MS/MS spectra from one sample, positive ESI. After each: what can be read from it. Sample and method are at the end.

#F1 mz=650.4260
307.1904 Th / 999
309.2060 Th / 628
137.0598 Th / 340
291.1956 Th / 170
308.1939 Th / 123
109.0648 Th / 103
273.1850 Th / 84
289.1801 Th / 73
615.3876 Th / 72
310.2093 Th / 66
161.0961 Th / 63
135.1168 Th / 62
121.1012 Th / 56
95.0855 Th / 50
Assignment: Tentative composition C36H60NO9+. Retention time: 5.0 min.
Annotated peaks: 615.3876 = C36H55O8+ loss of H2O + NH3; 309.2060 = C18H29O4+; 307.1904 = C18H27O4+; 291.1956 = C18H27O3+; 289.1801 = C18H25O3+; 273.1850 = C18H25O2+; 161.0961 = C11H13O+; 137.0598 = C8H9O2+; 135.1168 = C10H15+; 109.0648 = C7H9O+; 95.0855 = C7H11+

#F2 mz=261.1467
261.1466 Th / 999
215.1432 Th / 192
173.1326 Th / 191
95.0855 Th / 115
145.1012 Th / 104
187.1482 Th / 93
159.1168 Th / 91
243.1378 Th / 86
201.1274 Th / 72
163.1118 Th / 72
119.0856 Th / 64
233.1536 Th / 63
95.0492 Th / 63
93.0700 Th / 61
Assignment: Low-mass fragments fit 173.1326 C13H17+, 163.1118 C11H15O+, 159.1168 C12H15+, 145.1012 C11H13+, 119.0856 C9H11+, 95.0855 C7H11+, 95.0492 C6H7O+, 93.0700 C7H9+. Retention time: 5.0 min.

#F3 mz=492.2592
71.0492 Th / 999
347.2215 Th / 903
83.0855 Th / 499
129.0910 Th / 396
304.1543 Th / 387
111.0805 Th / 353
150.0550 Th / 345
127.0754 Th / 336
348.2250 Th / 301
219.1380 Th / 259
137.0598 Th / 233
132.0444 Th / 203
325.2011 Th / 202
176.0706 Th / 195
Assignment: Tentative composition C26H38NO8+. Retention time: 4.7 min.
Annotated peaks: 347.2215 = C21H31O4+ loss of C5H7NO4; 325.2011 = C18H29O5+ loss of C8H9NO3; 304.1543 = C17H22NO4+ loss of C9H16O4; 219.1380 = C14H19O2+; 176.0706 = C10H10NO2+; 150.0550 = C8H8NO2+; 137.0598 = C8H9O2+; 132.0444 = C8H6NO+; 129.0910 = C7H13O2+; 127.0754 = C7H11O2+; 111.0805 = C7H11O+; 83.0855 = C6H11+; 71.0492 = C4H7O+

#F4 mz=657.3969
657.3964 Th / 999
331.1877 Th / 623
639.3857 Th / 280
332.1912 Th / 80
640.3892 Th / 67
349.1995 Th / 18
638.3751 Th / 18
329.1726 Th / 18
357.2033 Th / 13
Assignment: Tentative composition C36H58NaO9+. Retention time: 4.8 min.
Annotated peaks: 657.3964 = C36H58NaO9+ precursor; 639.3857 = C36H56NaO8+ loss of H2O; 331.1877 = C18H28NaO4+

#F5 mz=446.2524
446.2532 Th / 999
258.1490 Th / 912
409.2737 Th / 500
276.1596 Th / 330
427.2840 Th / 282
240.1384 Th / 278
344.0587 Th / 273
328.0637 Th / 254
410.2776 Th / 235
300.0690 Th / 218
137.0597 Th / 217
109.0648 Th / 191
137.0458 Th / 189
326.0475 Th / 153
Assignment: Low-mass fragments fit 137.0458 C5H5N4O+, 109.0648 C7H9O+. Retention time: 4.6 min.

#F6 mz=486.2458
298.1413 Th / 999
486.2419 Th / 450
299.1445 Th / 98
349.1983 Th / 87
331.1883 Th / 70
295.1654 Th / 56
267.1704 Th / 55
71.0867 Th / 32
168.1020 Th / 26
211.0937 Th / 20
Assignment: Likely formula C25H37NO7 ([M+Na]+, ion C25H37NNaO7+). Another ion of the same compound would help confirm this. Retention time: 4.8 min.
Annotated peaks: 486.2419 = C25H37NNaO7+ precursor; 349.1983 = C18H30NaO5+ loss of C7H7NO2; 331.1883 = C18H28NaO4+ loss of C7H9NO3; 298.1413 = C16H21NNaO3+ loss of C9H16O4

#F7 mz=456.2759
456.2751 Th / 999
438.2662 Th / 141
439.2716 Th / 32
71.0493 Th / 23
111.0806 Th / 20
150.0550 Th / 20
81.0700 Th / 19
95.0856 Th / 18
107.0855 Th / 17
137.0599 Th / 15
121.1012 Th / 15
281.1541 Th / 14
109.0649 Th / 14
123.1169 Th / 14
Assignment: Tentative composition C27H38NO5+. This scan alone may not settle the call. Retention time: 4.9 min.

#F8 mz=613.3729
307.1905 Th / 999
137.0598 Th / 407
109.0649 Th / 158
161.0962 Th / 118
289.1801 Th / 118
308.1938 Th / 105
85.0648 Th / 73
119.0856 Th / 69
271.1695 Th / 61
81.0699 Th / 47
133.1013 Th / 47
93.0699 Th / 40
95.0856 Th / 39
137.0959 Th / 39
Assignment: Tentative composition C36H53O8+. Retention time: 4.6 min.
Annotated peaks: 307.1905 = C18H27O4+; 289.1801 = C18H25O3+; 271.1695 = C18H23O2+; 161.0962 = C11H13O+; 137.0598 = C8H9O2+; 119.0856 = C9H11+; 109.0649 = C7H9O+; 93.0699 = C7H9+; 85.0648 = C5H9O+; 81.0699 = C6H9+

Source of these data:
Species: Alternaria
Mass spectrometer: Q Exactive
Run details: extract: ethyl acetate; method: C18 reverse phase, positive ESI, Q Exactive; material: fungal culture extract; time: 3 weeks
Data set: Chemical and Genetic Fungal Diversity
Accession: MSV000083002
